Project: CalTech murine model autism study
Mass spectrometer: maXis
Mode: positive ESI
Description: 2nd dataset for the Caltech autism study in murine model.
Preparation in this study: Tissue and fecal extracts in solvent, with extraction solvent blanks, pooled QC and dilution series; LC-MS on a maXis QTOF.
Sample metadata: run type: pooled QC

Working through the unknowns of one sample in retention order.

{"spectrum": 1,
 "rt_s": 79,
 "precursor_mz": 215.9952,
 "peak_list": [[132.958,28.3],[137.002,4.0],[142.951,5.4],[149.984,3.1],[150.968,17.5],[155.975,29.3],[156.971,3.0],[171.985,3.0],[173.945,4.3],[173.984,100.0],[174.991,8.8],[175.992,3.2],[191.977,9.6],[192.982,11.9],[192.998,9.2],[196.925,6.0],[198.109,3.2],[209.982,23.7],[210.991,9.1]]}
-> Likely inorganic or metal-containing ion. Confidence 0.80.

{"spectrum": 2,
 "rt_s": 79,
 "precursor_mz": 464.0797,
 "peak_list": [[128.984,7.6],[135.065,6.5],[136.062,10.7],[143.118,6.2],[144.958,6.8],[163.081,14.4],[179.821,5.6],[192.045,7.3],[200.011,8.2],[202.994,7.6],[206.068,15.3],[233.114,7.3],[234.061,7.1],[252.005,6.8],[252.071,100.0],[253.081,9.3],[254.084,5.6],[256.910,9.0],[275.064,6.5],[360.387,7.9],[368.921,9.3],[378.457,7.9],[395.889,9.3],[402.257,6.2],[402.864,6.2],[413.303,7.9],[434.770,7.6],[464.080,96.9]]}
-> [M+H]+ of C14H18N5O11P, probably N(6)-(1,2-dicarboxyethyl)-AMP, O=C(O)CC(Nc1ncnc2c1ncn2C1OC(COP(=O)(O)O)C(O)C1O)C(=O)O. Confidence 0.75.
Peak formulas, by exact mass: 135.065 = C5H11O4+; 136.062 = C5H6N5+ protonated adenine; 143.118 = C7H15N2O+; 202.994 = C5H3N2O7+; 464.080 = precursor
Structure candidates for C14H18N5O11P [M+H]+, most likely first: N(6)-(1,2-dicarboxyethyl)-AMP, O=C(O)CC(Nc1ncnc2c1ncn2C1OC(COP(=O)(O)O)C(O)C1O)C(=O)O, p=75%; O=C(O)CCC(=O)Nc1nc2c(ncn2C2OC(COP(=O)(O)O)C(O)C2O)c(=O)[nH]1, p=5%; none of these, p=20%

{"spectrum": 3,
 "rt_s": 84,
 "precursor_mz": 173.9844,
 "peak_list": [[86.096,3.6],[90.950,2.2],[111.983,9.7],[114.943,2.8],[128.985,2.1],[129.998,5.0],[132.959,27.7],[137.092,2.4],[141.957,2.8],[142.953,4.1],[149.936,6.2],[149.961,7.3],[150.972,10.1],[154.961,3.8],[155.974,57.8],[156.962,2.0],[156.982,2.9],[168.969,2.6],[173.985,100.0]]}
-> Likely inorganic or metal-containing ion. Confidence 0.80.

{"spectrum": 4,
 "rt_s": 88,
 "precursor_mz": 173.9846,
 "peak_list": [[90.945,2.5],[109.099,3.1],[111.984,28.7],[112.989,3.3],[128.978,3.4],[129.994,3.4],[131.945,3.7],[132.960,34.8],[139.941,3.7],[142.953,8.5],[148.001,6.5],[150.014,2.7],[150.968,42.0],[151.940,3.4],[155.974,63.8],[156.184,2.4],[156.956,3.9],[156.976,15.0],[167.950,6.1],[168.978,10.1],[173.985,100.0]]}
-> Likely inorganic or metal-containing ion. Confidence 0.80.

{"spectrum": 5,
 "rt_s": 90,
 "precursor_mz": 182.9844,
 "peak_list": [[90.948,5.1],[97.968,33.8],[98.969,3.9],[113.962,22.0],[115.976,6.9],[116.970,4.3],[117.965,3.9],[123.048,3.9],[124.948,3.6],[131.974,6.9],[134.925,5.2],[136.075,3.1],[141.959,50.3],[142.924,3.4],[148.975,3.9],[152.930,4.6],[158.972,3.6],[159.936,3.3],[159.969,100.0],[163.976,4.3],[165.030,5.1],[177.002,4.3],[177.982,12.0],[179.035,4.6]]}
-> Likely inorganic or metal-containing ion. Confidence 0.80.

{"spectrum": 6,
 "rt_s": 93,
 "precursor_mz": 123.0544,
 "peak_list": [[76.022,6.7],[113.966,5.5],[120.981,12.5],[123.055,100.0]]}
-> Tentative composition C6H7N2O+. This scan alone may not settle the call.

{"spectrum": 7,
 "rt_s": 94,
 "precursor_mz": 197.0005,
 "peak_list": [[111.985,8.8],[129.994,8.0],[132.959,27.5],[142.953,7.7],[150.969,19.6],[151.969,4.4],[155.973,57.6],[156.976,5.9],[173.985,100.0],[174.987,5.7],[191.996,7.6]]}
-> Likely inorganic or metal-containing ion. Confidence 0.80.

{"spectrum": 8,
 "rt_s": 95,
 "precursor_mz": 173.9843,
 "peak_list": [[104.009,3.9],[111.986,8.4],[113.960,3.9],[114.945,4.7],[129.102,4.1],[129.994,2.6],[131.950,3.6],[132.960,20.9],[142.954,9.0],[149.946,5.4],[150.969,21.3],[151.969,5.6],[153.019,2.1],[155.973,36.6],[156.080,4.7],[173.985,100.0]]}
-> Likely inorganic or metal-containing ion. Confidence 0.80.

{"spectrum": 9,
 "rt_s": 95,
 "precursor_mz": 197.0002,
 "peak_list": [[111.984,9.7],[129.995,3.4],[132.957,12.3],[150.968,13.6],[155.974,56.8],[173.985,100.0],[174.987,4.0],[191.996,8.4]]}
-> Likely inorganic or metal-containing ion. Confidence 0.80.

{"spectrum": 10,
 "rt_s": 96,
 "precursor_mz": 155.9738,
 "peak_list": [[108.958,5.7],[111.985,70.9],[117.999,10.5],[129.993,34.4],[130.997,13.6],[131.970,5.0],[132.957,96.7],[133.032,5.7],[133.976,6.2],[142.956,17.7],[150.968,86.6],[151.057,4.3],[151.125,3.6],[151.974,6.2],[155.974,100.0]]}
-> Likely inorganic or metal-containing ion. Confidence 0.80.

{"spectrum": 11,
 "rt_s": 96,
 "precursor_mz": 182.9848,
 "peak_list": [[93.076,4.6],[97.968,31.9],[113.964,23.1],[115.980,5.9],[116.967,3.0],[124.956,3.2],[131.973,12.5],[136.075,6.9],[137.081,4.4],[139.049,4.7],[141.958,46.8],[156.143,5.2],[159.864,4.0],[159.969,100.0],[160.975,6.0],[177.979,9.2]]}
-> Likely inorganic or metal-containing ion. Confidence 0.80.

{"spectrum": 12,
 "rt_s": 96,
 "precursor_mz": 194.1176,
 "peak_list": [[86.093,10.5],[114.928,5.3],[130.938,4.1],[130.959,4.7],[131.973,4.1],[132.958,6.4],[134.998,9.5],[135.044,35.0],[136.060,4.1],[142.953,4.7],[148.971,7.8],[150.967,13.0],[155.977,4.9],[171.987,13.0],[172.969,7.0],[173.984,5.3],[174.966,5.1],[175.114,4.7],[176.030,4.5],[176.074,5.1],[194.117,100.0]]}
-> Tentative composition C11H16NO2+.

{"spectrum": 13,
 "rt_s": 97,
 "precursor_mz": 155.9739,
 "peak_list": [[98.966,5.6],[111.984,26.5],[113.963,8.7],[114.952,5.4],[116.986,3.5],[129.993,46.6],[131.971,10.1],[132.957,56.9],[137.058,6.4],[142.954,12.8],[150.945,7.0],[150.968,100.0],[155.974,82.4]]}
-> Likely inorganic or metal-containing ion. Confidence 0.80.

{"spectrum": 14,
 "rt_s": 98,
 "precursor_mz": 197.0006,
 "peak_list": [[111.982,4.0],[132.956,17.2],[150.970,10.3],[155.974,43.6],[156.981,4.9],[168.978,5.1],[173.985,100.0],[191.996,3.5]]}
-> Likely inorganic or metal-containing ion. Confidence 0.80.

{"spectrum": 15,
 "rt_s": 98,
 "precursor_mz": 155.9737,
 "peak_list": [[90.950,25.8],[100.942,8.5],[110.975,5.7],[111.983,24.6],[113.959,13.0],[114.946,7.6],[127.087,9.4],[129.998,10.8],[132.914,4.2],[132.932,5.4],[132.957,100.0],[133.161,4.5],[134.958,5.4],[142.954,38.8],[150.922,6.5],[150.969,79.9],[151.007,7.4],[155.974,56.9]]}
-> Likely inorganic or metal-containing ion. Confidence 0.80.
